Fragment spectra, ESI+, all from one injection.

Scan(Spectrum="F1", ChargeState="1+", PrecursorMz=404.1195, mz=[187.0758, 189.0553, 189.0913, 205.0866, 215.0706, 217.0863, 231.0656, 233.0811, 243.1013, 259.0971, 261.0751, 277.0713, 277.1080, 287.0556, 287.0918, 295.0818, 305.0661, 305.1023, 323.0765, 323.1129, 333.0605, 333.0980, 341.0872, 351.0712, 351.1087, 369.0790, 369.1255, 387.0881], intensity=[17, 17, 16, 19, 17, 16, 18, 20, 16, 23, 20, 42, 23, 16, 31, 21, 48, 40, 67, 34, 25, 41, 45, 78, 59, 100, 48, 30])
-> Ion C16H22NO11+, likely [M+NH4]+ of C16H18O11; structure open. tR 69 s.
Assigned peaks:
  187.0758 = C12H11O2+
  189.0553 = C11H9O3+
  189.0913 = C12H13O2+
  205.0866 = C12H13O3+
  215.0706 = C13H11O3+
  217.0863 = C13H13O3+
  231.0656 = C13H11O4+
  233.0811 = C13H13O4+
  243.1013 = C15H15O3+
  259.0971 = C15H15O4+
  261.0751 = C14H13O5+
  277.0713 = C14H13O6+
  277.1080 = C15H17O5+
  287.0556 = C15H11O6+
  295.0818 = C14H15O7+
  305.0661 = C15H13O7+
  323.0765 = C15H15O8+
  333.0605 = C16H13O8+
  341.0872 = C15H17O9+
  351.0712 = C16H15O9+

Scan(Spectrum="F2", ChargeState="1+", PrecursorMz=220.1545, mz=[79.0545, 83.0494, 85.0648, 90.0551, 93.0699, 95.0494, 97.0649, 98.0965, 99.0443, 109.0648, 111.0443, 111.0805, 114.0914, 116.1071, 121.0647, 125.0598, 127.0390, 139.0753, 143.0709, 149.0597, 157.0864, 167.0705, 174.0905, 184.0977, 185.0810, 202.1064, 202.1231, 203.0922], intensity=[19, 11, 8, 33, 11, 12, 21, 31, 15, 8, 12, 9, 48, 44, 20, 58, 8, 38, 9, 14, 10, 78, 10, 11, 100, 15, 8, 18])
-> Best ion formula, uncertain: C10H22NO4+. tR 94 s.
Assigned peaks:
  79.0545 = C6H7+
  83.0494 = C5H7O+
  85.0648 = C5H9O+
  90.0551 = C3H8NO2+
  93.0699 = C7H9+
  95.0494 = C6H7O+
  97.0649 = C6H9O+
  98.0965 = C6H12N+
  99.0443 = C5H7O2+
  109.0648 = C7H9O+
  111.0443 = C6H7O2+
  111.0805 = C7H11O+
  114.0914 = C6H12NO+
  116.1071 = C6H14NO+
  121.0647 = C8H9O+
  125.0598 = C7H9O2+
  139.0753 = C8H11O2+
  143.0709 = C7H11O3+
  157.0864 = C8H13O3+

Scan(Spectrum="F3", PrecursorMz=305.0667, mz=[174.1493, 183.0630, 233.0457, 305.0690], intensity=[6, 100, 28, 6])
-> Ion C10H18NaO7S+, likely [M+Na]+ of C10H18O7S; structure open. Another ion of the same compound would help confirm this. tR 104 s.
Assigned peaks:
  183.0630 = C7H12NaO4+
  233.0457 = C7H14NaO5S+
  305.0690 = C10H18NaO7S+ precursor

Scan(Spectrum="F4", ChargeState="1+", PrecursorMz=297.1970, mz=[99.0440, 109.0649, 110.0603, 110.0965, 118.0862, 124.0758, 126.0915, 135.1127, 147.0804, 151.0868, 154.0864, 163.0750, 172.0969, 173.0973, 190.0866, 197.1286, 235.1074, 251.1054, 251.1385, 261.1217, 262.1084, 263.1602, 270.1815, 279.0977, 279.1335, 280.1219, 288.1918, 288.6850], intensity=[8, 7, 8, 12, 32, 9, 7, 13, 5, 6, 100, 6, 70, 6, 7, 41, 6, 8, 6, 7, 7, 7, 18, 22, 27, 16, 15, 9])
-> Fragments with one fitting formula: 151.0868 C8H11N2O+, 135.1127 C5H15N2O2+, 126.0915 C7H12NO+, 124.0758 C7H10NO+, 118.0862 C5H12NO2+, 110.0965 C7H12N+, 110.0603 C6H8NO+, 109.0649 C7H9O+. tR 116 s.

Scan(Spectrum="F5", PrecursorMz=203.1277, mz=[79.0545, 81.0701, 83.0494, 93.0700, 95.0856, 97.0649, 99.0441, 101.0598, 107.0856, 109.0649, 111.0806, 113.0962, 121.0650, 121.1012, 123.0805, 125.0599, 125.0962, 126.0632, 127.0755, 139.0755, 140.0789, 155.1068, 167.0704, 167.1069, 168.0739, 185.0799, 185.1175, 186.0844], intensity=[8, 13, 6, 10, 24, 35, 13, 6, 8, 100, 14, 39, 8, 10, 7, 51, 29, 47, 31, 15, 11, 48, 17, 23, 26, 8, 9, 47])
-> Ion C10H19O4+, likely [M+H]+ of C10H18O4; structure open. tR 133 s.
Assigned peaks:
  79.0545 = C6H7+
  81.0701 = C6H9+
  83.0494 = C5H7O+
  93.0700 = C7H9+
  95.0856 = C7H11+
  97.0649 = C6H9O+
  99.0441 = C5H7O2+
  101.0598 = C5H9O2+
  107.0856 = C8H11+
  109.0649 = C7H9O+
  111.0806 = C7H11O+
  113.0962 = C7H13O+
  121.0650 = C8H9O+
  125.0599 = C7H9O2+
  125.0962 = C8H13O+
  127.0755 = C7H11O2+
  139.0755 = C8H11O2+
  155.1068 = C9H15O2+
  167.1069 = C10H15O2+
  185.1175 = C10H17O3+

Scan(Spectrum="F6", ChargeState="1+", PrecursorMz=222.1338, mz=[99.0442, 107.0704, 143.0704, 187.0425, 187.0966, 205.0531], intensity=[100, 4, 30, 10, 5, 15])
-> Tentatively 2-(2-hydroxyethoxy)ethyl 4-oxopentanoate, CC(=O)CCC(=O)OCCOCCO or a related isomer (C9H16O5, [M+NH4]+). tR 151 s.
Assigned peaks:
  99.0442 = C5H7O2+
  107.0704 = C4H11O3+
  143.0704 = C7H11O3+
  187.0966 = C9H15O4+
Ranked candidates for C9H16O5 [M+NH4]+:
  2-(2-hydroxyethoxy)ethyl 4-oxopentanoate, CC(=O)CCC(=O)OCCOCCO: 0.41
  other: 0.59

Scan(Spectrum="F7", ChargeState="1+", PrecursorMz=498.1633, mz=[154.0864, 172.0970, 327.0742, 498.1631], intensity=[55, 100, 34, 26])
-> Fragments with one fitting formula: 172.0970 C8H14NO3+, 154.0864 C8H12NO2+. Formula candidates: C26H25N3NaO6+ 0.10. tR 183 s.

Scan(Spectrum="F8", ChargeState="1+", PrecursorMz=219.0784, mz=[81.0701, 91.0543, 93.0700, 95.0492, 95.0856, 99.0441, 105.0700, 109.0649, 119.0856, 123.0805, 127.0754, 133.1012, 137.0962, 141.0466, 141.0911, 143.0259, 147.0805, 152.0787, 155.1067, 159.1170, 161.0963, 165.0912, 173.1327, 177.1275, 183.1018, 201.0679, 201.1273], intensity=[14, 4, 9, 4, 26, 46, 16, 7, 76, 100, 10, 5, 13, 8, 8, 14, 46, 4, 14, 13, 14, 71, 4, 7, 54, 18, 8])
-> Best ion formula, uncertain: C11H16KO2+. Another ion of the same compound would help confirm this. tR 353 s.
Assigned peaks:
  81.0701 = C6H9+
  91.0543 = C7H7+
  93.0700 = C7H9+
  95.0492 = C6H7O+
  95.0856 = C7H11+
  99.0441 = C5H7O2+
  105.0700 = C8H9+
  109.0649 = C7H9O+
  119.0856 = C9H11+
  127.0754 = C7H11O2+
  137.0962 = C9H13O+
  141.0911 = C8H13O2+
  143.0259 = C8H8K+
  147.0805 = C10H11O+
  155.1067 = C9H15O2+
  161.0963 = C11H13O+
  165.0912 = C10H13O2+
  201.0679 = C11H14KO+

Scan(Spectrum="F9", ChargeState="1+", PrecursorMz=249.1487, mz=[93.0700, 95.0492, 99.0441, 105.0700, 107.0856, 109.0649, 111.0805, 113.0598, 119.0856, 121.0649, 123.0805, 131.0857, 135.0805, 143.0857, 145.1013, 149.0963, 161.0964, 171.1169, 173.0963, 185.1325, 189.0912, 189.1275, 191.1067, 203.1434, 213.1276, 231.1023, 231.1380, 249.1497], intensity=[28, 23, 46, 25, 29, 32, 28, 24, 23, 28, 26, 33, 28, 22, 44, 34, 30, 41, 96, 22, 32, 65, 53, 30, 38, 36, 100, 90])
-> Ion formula C15H21O3+; adduct and structure open. This scan alone may not settle the call. tR 362 s.
Assigned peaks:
  93.0700 = C7H9+
  95.0492 = C6H7O+
  99.0441 = C5H7O2+
  105.0700 = C8H9+
  107.0856 = C8H11+
  109.0649 = C7H9O+
  111.0805 = C7H11O+
  113.0598 = C6H9O2+
  119.0856 = C9H11+
  121.0649 = C8H9O+
  131.0857 = C10H11+
  143.0857 = C11H11+
  145.1013 = C11H13+
  161.0964 = C11H13O+
  171.1169 = C13H15+
  173.0963 = C12H13O+
  185.1325 = C14H17+
  189.0912 = C12H13O2+
  189.1275 = C13H17O+
  191.1067 = C12H15O2+
  203.1434 = C14H19O+
  213.1276 = C15H17O+
  231.1380 = C15H19O2+
  249.1497 = C15H21O3+ precursor

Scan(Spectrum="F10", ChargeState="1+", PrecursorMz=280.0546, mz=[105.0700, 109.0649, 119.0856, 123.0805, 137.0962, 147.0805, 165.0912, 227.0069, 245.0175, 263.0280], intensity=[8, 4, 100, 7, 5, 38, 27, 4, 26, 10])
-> Ion C10H19BrNO3+, likely [M+NH4]+ of C10H15BrO3; structure open. tR 413 s.
Assigned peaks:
  105.0700 = C8H9+
  109.0649 = C7H9O+
  119.0856 = C9H11+
  137.0962 = C9H13O+
  147.0805 = C10H11O+
  227.0069 = C10H12BrO+
  245.0175 = C10H14BrO2+
  263.0280 = C10H16BrO3+

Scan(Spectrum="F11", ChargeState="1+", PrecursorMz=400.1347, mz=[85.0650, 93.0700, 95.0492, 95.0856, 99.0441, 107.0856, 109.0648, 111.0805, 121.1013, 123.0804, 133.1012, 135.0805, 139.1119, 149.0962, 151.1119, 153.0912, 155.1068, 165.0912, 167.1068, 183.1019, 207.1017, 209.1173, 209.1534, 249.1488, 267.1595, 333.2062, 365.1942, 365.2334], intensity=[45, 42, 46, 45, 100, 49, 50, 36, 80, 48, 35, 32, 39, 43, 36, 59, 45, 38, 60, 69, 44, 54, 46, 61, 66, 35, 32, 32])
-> Fragments with one fitting formula: 167.1068 C10H15O2+, 165.0912 C10H13O2+, 155.1068 C9H15O2+, 153.0912 C9H13O2+, 151.1119 C10H15O+, 139.1119 C9H15O+, 111.0805 C7H11O+, 109.0648 C7H9O+, 107.0856 C8H11+, 99.0441 C5H7O2+, 95.0856 C7H11+, 95.0492 C6H7O+, 93.0700 C7H9+, 85.0650 C5H9O+. Formula candidates: C16H22N3O9+ 0.19. tR 504 s.

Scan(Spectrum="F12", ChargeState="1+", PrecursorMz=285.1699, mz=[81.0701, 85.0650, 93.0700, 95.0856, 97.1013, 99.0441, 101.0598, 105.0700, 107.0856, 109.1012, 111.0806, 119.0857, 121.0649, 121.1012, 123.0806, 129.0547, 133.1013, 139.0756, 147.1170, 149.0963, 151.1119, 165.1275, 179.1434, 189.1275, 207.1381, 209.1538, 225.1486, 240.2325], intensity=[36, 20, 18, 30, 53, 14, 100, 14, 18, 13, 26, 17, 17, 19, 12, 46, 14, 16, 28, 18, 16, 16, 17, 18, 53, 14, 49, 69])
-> Ion C15H25O5+, likely [M+H]+ of C15H24O5; structure open. tR 511 s.
Assigned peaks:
  81.0701 = C6H9+
  85.0650 = C5H9O+
  93.0700 = C7H9+
  95.0856 = C7H11+
  97.1013 = C7H13+
  99.0441 = C5H7O2+
  101.0598 = C5H9O2+
  105.0700 = C8H9+
  107.0856 = C8H11+
  109.1012 = C8H13+
  111.0806 = C7H11O+
  119.0857 = C9H11+
  121.0649 = C8H9O+
  129.0547 = C6H9O3+
  139.0756 = C8H11O2+
  147.1170 = C11H15+
  151.1119 = C10H15O+
  165.1275 = C11H17O+
  179.1434 = C12H19O+
  189.1275 = C13H17O+
  207.1381 = C13H19O2+
  209.1538 = C13H21O2+
  225.1486 = C13H21O3+

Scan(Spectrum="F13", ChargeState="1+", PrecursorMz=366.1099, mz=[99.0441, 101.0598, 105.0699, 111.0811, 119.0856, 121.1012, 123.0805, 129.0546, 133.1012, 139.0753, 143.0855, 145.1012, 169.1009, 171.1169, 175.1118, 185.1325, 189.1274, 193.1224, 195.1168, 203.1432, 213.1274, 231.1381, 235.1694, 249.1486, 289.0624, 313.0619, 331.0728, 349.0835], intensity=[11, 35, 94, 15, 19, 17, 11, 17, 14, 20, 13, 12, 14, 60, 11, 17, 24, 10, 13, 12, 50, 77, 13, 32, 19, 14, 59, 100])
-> Mass differences fit NH3 to 349.0835, H2O + NH3 to 331.0728. Fragments with one fitting formula: 171.1169 C13H15+, 169.1009 C13H13+, 145.1012 C11H13+, 143.0855 C11H11+, 139.0753 C8H11O2+, 129.0546 C6H9O3+, 119.0856 C9H11+, 105.0699 C8H9+, 101.0598 C5H9O2+, 99.0441 C5H7O2+. Formula candidates: C17H21NO6P+ 0.15. tR 551 s.

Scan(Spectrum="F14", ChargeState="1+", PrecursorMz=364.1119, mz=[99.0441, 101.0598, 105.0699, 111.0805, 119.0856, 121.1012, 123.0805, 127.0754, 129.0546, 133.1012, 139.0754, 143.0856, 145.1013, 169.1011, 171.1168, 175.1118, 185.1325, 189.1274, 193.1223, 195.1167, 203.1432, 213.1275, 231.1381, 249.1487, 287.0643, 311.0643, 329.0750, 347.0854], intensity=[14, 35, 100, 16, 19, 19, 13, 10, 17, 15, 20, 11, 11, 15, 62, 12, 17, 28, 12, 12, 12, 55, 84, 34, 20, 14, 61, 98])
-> Ion C15H27BrNO4+, likely [M+NH4]+ of C15H23BrO4; structure open. tR 552 s.
Assigned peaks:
  99.0441 = C5H7O2+
  101.0598 = C5H9O2+
  105.0699 = C8H9+
  111.0805 = C7H11O+
  119.0856 = C9H11+
  127.0754 = C7H11O2+
  129.0546 = C6H9O3+
  139.0754 = C8H11O2+
  143.0856 = C11H11+
  145.1013 = C11H13+
  169.1011 = C13H13+
  171.1168 = C13H15+
  175.1118 = C12H15O+
  185.1325 = C14H17+
  189.1274 = C13H17O+
  193.1223 = C12H17O2+
  195.1167 = C15H15+
  203.1432 = C14H19O+
  287.0643 = C13H20BrO2+
  311.0643 = C15H20BrO2+
  329.0750 = C15H22BrO3+
  347.0854 = C15H24BrO4+

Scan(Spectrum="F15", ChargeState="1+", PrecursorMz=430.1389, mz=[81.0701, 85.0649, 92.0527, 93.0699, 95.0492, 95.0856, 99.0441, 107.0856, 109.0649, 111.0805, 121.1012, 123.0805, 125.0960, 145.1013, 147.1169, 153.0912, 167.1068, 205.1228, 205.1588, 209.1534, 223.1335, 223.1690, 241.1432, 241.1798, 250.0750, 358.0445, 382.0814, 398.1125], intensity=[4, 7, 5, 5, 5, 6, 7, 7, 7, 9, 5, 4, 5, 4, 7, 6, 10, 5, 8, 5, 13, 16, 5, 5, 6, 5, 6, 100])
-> Mass differences fit CH4O to 398.1125. Fragments with one fitting formula: 167.1068 C10H15O2+, 153.0912 C9H13O2+, 147.1169 C11H15+, 125.0960 C8H13O+, 111.0805 C7H11O+, 109.0649 C7H9O+, 107.0856 C8H11+, 99.0441 C5H7O2+, 95.0856 C7H11+, 93.0699 C7H9+, 85.0649 C5H9O+. tR 581 s.

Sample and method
Source given for the study: environmental samples
Mass spectrometer: Q Exactive
Study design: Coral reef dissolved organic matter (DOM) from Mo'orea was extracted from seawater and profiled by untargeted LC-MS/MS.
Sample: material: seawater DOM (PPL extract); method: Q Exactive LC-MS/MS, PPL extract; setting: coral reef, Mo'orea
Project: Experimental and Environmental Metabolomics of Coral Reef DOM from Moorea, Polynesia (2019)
